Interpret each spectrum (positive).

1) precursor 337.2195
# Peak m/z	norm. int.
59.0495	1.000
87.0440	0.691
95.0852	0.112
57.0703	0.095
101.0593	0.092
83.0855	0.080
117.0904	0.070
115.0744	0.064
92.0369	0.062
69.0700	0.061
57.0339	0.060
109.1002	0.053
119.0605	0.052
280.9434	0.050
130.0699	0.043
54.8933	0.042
C16H33O7+; most likely C16H32O7 as [M+H]+. No structure assigned. tR 1.1 min.
Annotated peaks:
- 117.0904 C6H13O2+
- 115.0744 C6H11O2+
- 109.1002 C8H13+
- 101.0593 C5H9O2+
- 95.0852 C7H11+
- 87.0440 C4H7O2+
- 83.0855 C6H11+
- 69.0700 C5H9+
- 59.0495 C3H7O+
- 57.0703 C4H9+
- 57.0339 C3H5O+

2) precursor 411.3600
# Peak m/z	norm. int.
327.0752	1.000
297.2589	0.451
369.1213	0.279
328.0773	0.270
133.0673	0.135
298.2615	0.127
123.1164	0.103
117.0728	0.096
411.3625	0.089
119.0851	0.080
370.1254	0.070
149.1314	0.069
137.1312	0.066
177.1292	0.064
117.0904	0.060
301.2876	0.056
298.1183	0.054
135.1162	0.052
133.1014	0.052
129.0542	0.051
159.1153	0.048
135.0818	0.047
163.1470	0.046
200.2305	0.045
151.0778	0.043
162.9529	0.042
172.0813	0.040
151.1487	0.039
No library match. No confident formula. By mass alone: 149.1314 C11H17+, 137.1312 C10H17+, 135.1162 C10H15+, 129.0542 C6H9O3+, 123.1164 C9H15+, 119.0851 C9H11+, 117.0904 C6H13O2+. tR 1.1 min.

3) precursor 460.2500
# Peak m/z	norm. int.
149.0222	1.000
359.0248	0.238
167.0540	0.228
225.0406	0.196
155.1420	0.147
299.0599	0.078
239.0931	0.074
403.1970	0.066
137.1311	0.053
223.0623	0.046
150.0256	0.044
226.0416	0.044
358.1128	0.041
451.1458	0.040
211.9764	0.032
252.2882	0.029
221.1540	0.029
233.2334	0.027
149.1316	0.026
Likely siloxane background ion. tR 1.2 min.

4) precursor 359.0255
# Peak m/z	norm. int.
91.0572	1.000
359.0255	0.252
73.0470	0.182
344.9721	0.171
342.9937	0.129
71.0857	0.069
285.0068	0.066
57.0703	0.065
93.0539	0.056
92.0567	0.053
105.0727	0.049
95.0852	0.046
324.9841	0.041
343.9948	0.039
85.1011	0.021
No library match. Candidate ion formulas, none certain: C10H15O12S+, score 0.14. By mass alone: 93.0539 C3H9O3+, 71.0857 C5H11+. tR 1.2 min.

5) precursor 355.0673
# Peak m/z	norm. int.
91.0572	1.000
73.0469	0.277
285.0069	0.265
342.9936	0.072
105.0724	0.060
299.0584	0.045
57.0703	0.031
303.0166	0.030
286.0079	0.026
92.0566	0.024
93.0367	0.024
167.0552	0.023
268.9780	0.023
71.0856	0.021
Likely siloxane background ion. tR 1.2 min.

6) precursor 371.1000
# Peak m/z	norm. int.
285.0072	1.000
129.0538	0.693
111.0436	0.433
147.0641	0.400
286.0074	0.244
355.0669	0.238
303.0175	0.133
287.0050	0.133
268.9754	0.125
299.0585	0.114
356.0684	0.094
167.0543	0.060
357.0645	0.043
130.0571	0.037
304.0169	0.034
Likely siloxane background ion. tR 1.2 min.

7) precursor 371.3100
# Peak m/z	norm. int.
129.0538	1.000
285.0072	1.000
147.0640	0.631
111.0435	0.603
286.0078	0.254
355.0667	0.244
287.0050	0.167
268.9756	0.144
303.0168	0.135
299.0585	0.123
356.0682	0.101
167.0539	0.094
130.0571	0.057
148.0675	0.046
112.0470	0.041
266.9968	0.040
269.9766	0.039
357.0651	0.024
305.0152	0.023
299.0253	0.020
Likely siloxane background ion. tR 1.2 min.

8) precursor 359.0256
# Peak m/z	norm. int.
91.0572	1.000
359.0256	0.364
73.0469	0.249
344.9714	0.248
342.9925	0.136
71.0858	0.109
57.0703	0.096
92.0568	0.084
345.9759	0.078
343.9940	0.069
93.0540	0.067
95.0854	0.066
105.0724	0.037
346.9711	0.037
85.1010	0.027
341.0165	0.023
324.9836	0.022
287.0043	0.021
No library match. Candidate ion formulas, none certain: C10H15O12S+, score 0.11. By mass alone: 95.0854 C7H11+, 93.0540 C3H9O3+, 71.0858 C5H11+. tR 1.2 min.

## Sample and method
Organism or sample type: Theonella swinhoei
Acquired on: Q Exactive
Preparation in this study: Whole sponge extracts and extracts of Entotheonella-enriched cell fractions from differential centrifugation; UPLC-MS/MS or nanoLC-MS/MS on a Q Exactive.
This injection: strain: yellow chemotype; material: whole sponge extract
Dataset: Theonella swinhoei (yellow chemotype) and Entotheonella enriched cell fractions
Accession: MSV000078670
